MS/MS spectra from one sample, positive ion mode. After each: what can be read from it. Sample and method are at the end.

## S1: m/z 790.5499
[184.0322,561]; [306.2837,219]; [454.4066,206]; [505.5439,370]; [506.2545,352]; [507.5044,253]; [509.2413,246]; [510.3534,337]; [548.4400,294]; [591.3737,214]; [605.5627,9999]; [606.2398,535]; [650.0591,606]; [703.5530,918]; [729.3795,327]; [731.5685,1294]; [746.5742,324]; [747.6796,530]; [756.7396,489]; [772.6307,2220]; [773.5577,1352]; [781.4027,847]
Tentative composition C42H79NO10P+. What was isolated is the M+2 isotope of that ion. RT = 2097 s

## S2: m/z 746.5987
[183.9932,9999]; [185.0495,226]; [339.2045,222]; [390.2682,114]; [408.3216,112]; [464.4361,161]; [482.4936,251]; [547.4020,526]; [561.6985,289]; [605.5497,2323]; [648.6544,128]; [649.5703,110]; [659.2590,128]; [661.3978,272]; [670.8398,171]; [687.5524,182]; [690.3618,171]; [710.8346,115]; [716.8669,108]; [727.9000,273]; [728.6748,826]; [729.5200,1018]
Candidate ion formulas, none certain: C42H86NO5P2+ 0.19. RT = 2370 s

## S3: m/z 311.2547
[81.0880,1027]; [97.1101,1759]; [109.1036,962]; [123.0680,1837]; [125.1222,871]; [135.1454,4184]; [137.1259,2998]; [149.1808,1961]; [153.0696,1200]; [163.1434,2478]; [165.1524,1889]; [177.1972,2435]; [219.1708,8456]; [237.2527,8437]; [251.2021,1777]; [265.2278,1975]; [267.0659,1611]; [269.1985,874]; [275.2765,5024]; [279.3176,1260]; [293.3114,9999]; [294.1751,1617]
Fragments with one fitting formula: 163.1434 C7H19N2O2+. RT = 2509 s

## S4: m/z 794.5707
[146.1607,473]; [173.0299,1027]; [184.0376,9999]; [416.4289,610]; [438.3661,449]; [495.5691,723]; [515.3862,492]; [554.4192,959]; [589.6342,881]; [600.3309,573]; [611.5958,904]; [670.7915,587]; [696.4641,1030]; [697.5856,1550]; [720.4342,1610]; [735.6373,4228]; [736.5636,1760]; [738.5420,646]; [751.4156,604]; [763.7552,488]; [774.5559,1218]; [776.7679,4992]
Tentative composition C45H81NO8P+. RT = 2895 s

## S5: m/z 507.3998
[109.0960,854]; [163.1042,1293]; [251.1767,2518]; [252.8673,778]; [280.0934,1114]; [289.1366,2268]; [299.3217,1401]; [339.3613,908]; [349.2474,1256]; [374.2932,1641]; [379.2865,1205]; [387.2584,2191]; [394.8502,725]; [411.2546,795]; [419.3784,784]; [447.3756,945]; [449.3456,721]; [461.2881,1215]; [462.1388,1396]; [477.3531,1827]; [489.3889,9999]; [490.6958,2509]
Candidate ion formulas, none certain: C26H55N2O7+ 0.52. Top candidate: [M+H]+ of C26H54N2O7. Precursor loses H2O to 489.3889. RT = 2814 s

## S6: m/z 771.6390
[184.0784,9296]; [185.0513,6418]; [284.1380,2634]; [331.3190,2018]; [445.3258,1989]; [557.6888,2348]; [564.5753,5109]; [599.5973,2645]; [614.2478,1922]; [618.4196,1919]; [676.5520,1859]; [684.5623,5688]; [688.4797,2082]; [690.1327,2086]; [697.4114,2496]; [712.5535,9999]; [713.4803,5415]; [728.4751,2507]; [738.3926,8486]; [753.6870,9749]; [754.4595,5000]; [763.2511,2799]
Tentative composition C44H88N2O6P+. RT = 1718 s

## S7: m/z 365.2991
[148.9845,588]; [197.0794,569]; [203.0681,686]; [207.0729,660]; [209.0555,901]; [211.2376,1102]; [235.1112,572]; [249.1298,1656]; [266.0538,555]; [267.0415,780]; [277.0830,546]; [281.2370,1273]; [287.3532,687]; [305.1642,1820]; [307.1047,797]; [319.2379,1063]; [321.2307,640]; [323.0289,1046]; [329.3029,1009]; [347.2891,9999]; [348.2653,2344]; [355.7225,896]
Candidate ion formulas, none certain: C18H41N2O5+ 0.10. Precursor loses H2O to 347.2891. RT = 2209 s

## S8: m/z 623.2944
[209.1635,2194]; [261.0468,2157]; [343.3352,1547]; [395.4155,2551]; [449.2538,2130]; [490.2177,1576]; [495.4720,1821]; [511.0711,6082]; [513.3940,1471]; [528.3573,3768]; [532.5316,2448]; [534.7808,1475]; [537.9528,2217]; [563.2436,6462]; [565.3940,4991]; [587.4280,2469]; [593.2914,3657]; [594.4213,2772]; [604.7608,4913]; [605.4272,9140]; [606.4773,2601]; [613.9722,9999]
Tentative composition C32H44N2NaO9+. RT = 1683 s

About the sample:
Organism: Homo sapiens
Acquired on: LTQ Orbitrap Velos
Run details: method: lipidomics LC-MS/MS, positive mode, C18 column, LTQ Orbitrap Velos; strain: Calu-3; material: cultured lung cells, lipid extract; time: 48 h; extract: MPLEx chloroform/methanol, organic phase (lipids); treatment: mock infection
Data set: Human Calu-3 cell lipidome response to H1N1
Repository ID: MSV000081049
